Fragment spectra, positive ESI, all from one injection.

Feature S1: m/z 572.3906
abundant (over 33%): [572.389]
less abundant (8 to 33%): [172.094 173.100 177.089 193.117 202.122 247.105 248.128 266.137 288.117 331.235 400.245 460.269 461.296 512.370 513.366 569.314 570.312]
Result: Losses from the precursor: C2H4O2 to 512.370. No confident formula. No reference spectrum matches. tR 575 s.

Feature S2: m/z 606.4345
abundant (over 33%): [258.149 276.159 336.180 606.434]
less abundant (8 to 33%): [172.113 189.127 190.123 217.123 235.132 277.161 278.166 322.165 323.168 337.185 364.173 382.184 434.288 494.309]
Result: Tentative formulas, best first: C35H60NO7+ (97% of fragment height). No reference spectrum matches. tR 578 s.

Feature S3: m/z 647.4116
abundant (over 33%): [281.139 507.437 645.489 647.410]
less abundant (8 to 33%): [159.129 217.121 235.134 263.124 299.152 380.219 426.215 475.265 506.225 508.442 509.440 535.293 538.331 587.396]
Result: Losses from the precursor: C2H4O2 to 587.396. No confident formula. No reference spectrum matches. tR 580 s.

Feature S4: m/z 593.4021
abundant (over 33%): [213.076 [C10H13O5+] 591.384 593.401 [precursor]]
less abundant (8 to 33%): [149.060 [C9H9O2+] 195.065 [C10H11O4+] 211.061 [C10H11O5+] 214.079 421.256 [C22H38NaO6+] 479.260 [C24H40NaO8+] 481.281 [C24H42NaO8+] 533.377 [C30H54NaO6+ (loss of C2H4O2)]]
low abundance (up to 8%): [123.080 193.051 [C10H9O4+] 309.128 367.135 [C16H24NaO8+] 480.262 534.382 591.490]
Result: Composition C32H58NaO8+; not identified further. tR 589 s.

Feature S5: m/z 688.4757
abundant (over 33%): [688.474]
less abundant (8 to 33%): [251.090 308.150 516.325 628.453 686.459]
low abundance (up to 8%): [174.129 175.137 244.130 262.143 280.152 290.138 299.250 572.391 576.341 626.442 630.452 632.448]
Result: Losses from the precursor: C2H4O2 to 628.453. No confident formula. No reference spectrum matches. tR 595 s.

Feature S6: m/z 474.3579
abundant (over 33%): [160.112 [C11H14N+] 288.231 [C19H30NO+] 307.112 362.232 [C21H32NO4+]]
less abundant (8 to 33%): [81.074 142.117 161.127 222.108 250.107 [C13H16NO4+] 251.046 252.052 316.225 [C20H30NO2+] 323.152 363.166 364.238 432.400 471.356 474.357 [precursor]]
Result: Ion formula probably C29H48NO4+. tR 599 s.

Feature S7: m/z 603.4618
abundant (over 33%): [287.204 [C19H27O2+] 299.256 [C18H35O3+]]
less abundant (8 to 33%): [97.119 125.098 [C8H13O+] 189.089 [C12H13O2+] 193.126 259.213 288.207 585.453 [C37H61O5+ (loss of H2O)] 587.443]
low abundance (up to 8%): [81.070 [C6H9+] 121.097 123.120 244.242 288.261 300.259 503.323 555.432]
Result: Ion formula probably C37H63O6+. tR 605 s.

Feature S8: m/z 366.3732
abundant (over 33%): [83.086 [C6H11+] 95.086 [C7H11+] 97.066 [C6H9O+] 97.101 [C7H13+] 100.076 [C5H10NO+] 107.086 [C8H11+] 109.102 [C8H13+] 111.081 [C7H11O+] 111.118 [C8H15+] 114.093 [C6H12NO+] 121.102 [C9H13+] 135.117 [C10H15+] 153.129 [C10H17O+] 163.149 [C12H19+] 324.360 [C22H46N+ (loss of C2H2O)] 331.333 [C24H43+ (loss of H2O + NH3)] 349.345 [C24H45O+ (loss of NH3)] 366.371 [precursor]]
Result: Tentatively the lipid FA 24:1 amide (C24H47NO, [M+H]+). tR 615 s.

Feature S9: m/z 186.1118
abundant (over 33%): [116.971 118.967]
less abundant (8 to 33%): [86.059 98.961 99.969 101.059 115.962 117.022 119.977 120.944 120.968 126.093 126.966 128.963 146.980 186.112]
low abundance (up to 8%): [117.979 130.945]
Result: Fragments with one fitting formula: 86.059 C4H8NO+. No confident formula. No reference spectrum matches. tR 658 s.

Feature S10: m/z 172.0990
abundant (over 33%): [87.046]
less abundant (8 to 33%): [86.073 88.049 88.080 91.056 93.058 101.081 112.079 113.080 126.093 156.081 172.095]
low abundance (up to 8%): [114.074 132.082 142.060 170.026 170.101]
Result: Losses from the precursor: CH2O2 to 126.093, C2H4O2 to 112.079. Fragments with one fitting formula: 87.046 C4H7O2+. No confident formula. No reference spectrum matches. tR 816 s.

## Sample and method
Source given for the study: environmental samples
Acquired on: maXis
Preparation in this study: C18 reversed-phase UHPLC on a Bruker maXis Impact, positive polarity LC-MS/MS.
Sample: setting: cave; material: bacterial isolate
Dataset: Cave Bacteria Metabolic Profiling
Keywords: Cave Bacteria
